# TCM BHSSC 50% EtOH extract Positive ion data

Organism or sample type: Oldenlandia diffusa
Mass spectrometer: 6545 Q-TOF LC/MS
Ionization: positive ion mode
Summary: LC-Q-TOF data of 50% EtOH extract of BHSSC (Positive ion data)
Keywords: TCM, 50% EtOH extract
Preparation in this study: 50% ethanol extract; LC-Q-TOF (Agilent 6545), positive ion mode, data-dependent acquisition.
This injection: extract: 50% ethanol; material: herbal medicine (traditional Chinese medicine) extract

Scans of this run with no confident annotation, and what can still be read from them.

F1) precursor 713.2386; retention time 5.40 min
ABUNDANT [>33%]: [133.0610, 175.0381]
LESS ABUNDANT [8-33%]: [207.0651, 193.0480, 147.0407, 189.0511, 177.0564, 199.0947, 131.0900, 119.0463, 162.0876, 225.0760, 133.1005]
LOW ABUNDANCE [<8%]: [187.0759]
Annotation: Small ions: 133.1005 C10H13+. Candidate ion formulas, none certain: C31H41N2O17+, score 0.14.

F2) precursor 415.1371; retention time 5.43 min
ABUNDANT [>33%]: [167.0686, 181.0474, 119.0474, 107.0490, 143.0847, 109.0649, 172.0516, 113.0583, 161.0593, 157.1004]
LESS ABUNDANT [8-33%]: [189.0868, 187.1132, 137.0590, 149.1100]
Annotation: Small ions: 157.1004 C12H13+. Candidate ion formulas, none certain: C20H24NaO8+, score 0.22.

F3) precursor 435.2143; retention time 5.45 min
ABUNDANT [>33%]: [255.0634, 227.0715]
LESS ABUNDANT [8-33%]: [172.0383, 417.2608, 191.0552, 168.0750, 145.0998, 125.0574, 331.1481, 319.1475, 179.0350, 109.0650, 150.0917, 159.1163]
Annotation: Small ions: 159.1163 C12H15+, 150.0917 C9H12NO+.

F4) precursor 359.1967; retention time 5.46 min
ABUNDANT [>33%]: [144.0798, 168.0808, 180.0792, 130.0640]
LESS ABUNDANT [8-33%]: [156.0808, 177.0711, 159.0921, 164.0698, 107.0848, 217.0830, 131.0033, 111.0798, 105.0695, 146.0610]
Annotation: C20H27N2O4+; most likely C20H26N2O4 as [M+H]+. No structure assigned. (p = 0.81).
Peaks: 105.0695 = C8H9+ | 107.0848 = C8H11+ | 111.0798 = C7H11O+ | 130.0640 = C9H8N+ | 144.0798 = C10H10N+ | 156.0808 = C11H10N+ | 159.0921 = C10H11N2+ | 164.0698 = C9H10NO2+ | 168.0808 = C12H10N+ | 180.0792 = C13H10N+

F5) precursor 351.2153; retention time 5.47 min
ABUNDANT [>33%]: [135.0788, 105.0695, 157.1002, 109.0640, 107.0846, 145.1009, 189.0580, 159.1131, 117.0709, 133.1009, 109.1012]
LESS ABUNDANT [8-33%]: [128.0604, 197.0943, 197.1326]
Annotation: C20H31O5+; most likely C20H30O5 as [M+H]+. No structure assigned. (p = 0.79).
Peaks: 105.0695 = C8H9+ | 107.0846 = C8H11+ | 109.0640 = C7H9O+ | 109.1012 = C8H13+ | 117.0709 = C9H9+ | 133.1009 = C10H13+ | 135.0788 = C9H11O+ | 145.1009 = C11H13+ | 157.1002 = C12H13+

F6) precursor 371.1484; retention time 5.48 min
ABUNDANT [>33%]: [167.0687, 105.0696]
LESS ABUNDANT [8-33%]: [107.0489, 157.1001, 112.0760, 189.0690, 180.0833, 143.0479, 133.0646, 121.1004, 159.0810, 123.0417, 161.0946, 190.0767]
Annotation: Small ions: 105.0696 C8H9+.

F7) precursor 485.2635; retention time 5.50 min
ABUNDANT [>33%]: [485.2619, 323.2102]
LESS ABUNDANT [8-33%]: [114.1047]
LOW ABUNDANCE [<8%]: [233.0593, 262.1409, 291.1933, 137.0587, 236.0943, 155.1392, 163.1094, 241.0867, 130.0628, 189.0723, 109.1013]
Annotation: Precursor loses C6H10O5 to 323.2102. Small ions: 109.1013 C8H13+.

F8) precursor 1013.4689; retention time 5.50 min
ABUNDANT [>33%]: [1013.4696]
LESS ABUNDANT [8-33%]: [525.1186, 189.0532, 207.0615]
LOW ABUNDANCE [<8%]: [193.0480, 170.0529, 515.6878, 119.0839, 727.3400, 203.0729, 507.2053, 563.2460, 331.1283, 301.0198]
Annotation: Tentative composition C48H78KO20+. This ion alone may not settle the call. (p = 0.76).
Peaks: 119.0839 = C9H11+ | 193.0480 = C10H9O4+ | 301.0198 = C11H9O10+ | 331.1283 = C17H24KO4+ | 1013.4696 = C48H78KO20+ precursor
